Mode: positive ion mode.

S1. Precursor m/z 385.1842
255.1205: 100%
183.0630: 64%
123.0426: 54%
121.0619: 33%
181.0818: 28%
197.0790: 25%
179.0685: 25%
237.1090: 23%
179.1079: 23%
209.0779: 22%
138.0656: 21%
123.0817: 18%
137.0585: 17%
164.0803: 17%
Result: Best ion formula, uncertain: C17H30NaO8+. Estimated probability 0.60. tR 9.6 min.

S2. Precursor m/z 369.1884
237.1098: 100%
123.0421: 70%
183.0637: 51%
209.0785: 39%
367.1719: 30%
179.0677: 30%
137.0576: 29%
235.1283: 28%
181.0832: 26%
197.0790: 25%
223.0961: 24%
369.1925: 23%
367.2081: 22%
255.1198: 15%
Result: Best ion formula, uncertain: C17H30NaO7+. Another ion of the same compound would help confirm this. Estimated probability 0.72. tR 9.8 min.

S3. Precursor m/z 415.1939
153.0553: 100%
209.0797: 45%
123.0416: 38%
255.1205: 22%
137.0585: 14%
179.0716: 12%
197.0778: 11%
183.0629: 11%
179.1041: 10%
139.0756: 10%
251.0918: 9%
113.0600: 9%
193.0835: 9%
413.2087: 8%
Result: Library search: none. No confident formula. tR 9.8 min.

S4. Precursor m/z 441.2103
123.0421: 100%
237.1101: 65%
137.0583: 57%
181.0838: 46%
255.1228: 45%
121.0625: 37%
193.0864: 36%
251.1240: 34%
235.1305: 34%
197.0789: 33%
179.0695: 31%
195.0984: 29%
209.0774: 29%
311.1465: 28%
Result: Ion C20H34NaO9+, likely [M+Na]+ of C20H34O9; structure open. This scan alone may not settle the call. Estimated probability 0.80. tR 9.8 min.

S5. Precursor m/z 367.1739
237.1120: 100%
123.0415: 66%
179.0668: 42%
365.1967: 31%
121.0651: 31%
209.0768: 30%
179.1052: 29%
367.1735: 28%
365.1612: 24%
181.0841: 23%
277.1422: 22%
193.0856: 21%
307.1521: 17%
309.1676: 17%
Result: Ion C17H28NaO7+, likely [M+Na]+ of C17H28O7; structure open. This scan alone may not settle the call. Estimated probability 0.78. tR 9.8 min.

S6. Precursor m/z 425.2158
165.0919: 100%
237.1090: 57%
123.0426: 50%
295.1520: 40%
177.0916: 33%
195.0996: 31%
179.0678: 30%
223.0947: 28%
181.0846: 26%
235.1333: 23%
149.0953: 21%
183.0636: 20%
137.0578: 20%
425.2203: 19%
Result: Ion C20H34NaO8+, likely [M+Na]+ of C20H34O8; structure open. This scan alone may not settle the call. Estimated probability 0.83. tR 9.8 min.

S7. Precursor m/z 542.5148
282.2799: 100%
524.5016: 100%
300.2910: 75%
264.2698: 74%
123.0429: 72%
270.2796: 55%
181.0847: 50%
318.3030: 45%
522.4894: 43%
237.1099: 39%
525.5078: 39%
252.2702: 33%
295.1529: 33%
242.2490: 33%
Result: Ion C33H68NO4+, likely [M+H]+ of C33H67NO4; structure open. tR 9.9 min.

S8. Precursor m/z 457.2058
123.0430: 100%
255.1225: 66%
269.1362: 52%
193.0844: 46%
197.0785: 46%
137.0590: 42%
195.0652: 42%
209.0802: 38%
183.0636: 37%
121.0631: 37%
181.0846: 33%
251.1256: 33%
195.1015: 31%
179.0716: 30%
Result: Ion C20H34NaO10+, likely [M+Na]+ of C20H34O10; structure open. This scan alone may not settle the call. Estimated probability 0.70. tR 9.9 min.

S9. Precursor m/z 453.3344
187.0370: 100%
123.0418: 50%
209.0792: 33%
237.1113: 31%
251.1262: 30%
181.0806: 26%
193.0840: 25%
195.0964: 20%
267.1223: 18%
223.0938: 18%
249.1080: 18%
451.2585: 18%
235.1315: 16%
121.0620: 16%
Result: Best ion formula, uncertain: C28H46NaO3+. Much of the strong signal is not assigned to this ion. tR 10.0 min.

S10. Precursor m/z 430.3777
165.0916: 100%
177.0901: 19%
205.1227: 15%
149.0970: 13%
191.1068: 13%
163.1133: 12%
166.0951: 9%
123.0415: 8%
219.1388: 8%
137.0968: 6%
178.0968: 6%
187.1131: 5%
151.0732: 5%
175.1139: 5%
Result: Best ion formula, uncertain: C29H49O2+. What was isolated is the M+1 isotope of that ion. Estimated probability 0.73. tR 10.0 min.

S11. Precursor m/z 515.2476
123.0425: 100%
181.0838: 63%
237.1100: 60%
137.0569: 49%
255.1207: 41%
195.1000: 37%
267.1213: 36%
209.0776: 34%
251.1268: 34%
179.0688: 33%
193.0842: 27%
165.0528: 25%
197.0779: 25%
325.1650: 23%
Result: Best ion formula, uncertain: C21H35N6O9+. The call may need more than this one scan. Estimated probability 0.68. tR 10.0 min.

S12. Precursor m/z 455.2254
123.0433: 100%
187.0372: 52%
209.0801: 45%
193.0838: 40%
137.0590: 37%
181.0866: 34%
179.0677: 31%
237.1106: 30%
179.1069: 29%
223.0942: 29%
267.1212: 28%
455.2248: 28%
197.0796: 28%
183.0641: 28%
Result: Ion C21H36NaO9+, likely [M+Na]+ of C21H36O9; structure open. Estimated probability 0.82. tR 10.0 min.

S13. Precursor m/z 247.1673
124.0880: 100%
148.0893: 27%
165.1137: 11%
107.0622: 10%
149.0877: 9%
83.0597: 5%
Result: Best ion formula, uncertain: C12H19N6+. This scan alone may not settle the call. Estimated probability 0.67. tR 10.1 min.

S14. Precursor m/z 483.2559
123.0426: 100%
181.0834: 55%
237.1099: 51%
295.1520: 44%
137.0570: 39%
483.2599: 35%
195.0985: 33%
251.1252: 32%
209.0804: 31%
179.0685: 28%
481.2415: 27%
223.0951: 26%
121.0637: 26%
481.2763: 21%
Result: Best ion formula, uncertain: C23H40NaO9+. This scan alone may not settle the call. Estimated probability 0.63. tR 10.1 min.

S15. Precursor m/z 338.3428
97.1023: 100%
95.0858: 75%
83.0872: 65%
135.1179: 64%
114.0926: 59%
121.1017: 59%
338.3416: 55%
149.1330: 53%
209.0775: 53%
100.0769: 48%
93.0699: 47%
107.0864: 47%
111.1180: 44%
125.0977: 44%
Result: Ion C22H44NO+, likely [M+H]+ of C22H43NO; structure open. Estimated probability 0.94. tR 10.2 min.

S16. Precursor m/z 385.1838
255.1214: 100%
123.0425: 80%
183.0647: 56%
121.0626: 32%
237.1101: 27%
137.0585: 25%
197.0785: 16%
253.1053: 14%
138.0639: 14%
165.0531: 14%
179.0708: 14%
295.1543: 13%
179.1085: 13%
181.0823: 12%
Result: Best ion formula, uncertain: C17H30NaO8+. Another ion of the same compound would help confirm this. Estimated probability 0.69. tR 10.2 min.

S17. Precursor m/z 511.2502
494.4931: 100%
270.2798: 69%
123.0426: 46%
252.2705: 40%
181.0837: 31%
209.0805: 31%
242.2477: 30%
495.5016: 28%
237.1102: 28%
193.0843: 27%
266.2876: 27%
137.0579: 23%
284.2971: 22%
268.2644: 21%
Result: Best ion formula, uncertain: C22H35N6O8+. The call may need more than this one scan. Estimated probability 0.71. tR 10.2 min.
Chance of each structure for C22H34N6O8 [M+H]+: CC(NC(=O)C1CCCN1C(=O)CNC(=O)C1CC(O)CN1C(=O)C1CCCN1C(=O)CN)C(=O)O 0.45; not listed 0.55

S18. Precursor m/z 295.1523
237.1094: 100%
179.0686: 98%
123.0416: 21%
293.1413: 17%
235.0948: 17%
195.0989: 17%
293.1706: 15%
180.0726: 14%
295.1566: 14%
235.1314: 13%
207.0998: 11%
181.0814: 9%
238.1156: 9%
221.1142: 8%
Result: Best ion formula, uncertain: C14H24NaO5+. tR 10.2 min.

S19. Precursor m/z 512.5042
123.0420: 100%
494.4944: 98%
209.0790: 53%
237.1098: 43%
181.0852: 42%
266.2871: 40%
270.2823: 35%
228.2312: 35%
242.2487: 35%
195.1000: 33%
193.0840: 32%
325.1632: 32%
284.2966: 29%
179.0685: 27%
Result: Best ion formula, uncertain: C32H66NO3+. Much of the strong signal is not assigned to this ion. tR 10.2 min.

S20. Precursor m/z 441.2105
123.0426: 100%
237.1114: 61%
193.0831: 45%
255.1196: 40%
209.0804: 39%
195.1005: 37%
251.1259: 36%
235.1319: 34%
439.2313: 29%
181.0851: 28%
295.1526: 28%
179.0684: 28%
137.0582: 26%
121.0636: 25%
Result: Ion C20H34NaO9+, likely [M+Na]+ of C20H34O9; structure open. This scan alone may not settle the call. Estimated probability 0.80. tR 10.3 min.

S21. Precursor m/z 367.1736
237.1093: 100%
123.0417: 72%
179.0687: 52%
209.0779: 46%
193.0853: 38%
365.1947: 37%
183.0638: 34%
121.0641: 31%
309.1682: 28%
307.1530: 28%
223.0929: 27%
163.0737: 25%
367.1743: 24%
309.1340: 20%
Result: Ion C17H28NaO7+, likely [M+Na]+ of C17H28O7; structure open. This scan alone may not settle the call. Estimated probability 0.78. tR 10.3 min.

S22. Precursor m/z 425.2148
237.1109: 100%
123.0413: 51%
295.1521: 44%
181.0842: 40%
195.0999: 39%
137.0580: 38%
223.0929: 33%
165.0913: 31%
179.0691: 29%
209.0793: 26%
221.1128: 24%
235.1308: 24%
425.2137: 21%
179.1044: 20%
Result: Ion C20H34NaO8+, likely [M+Na]+ of C20H34O8; structure open. Estimated probability 0.89. tR 10.3 min.

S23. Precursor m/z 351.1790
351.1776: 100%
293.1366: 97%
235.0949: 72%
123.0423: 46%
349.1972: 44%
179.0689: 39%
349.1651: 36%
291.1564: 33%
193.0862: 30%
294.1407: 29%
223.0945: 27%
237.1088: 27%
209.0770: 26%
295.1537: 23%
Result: Ion C17H28NaO6+, likely [M+Na]+ of C17H28O6; structure open. Estimated probability 0.82. tR 10.4 min.

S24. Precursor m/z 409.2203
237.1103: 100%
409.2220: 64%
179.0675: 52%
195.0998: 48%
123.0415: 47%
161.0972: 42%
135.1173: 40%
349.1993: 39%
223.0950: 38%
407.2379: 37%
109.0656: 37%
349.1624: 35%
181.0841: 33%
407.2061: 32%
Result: Best ion formula, uncertain: C20H34NaO7+. The call may need more than this one scan. Estimated probability 0.64. tR 10.4 min.

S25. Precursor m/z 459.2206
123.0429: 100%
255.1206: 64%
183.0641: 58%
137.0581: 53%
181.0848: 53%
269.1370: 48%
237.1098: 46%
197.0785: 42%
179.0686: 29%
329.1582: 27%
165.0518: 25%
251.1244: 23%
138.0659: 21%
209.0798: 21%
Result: Best ion formula, uncertain: C20H36NaO10+. Another ion of the same compound would help confirm this. Estimated probability 0.71. tR 10.4 min.

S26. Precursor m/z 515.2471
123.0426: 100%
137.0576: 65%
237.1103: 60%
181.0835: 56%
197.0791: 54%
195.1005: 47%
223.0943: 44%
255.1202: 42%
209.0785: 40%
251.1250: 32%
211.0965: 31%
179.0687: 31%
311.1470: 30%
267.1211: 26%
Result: Best ion formula, uncertain: C23H40NaO11+. This scan alone may not settle the call. Estimated probability 0.71. tR 10.5 min.

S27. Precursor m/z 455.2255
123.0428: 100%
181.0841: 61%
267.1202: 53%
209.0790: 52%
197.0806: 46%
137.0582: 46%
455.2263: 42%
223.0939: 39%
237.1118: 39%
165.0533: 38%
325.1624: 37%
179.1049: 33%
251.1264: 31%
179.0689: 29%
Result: Ion C21H36NaO9+, likely [M+Na]+ of C21H36O9; structure open. Estimated probability 0.82. tR 10.6 min.

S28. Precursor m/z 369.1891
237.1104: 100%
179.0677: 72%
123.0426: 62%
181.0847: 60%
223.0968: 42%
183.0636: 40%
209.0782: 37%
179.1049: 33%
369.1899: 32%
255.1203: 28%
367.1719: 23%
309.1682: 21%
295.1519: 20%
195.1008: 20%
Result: Best ion formula, uncertain: C19H29O7+. This scan alone may not settle the call. tR 10.6 min.

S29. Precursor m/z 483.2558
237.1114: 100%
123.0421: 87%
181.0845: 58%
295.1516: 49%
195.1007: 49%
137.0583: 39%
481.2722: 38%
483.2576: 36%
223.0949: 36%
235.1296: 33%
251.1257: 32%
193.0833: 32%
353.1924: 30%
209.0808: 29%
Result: Best ion formula, uncertain: C23H40NaO9+. This scan alone may not settle the call. Estimated probability 0.54. tR 10.6 min.

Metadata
Species: Ceratotherium simum simum
Mass spectrometer: maXis
Preparation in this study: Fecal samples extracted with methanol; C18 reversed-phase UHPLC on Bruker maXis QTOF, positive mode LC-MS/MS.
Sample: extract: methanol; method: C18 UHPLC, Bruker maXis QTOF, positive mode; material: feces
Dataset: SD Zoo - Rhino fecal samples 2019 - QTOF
Tags: rhino, transition, fecal metabolome
Accession: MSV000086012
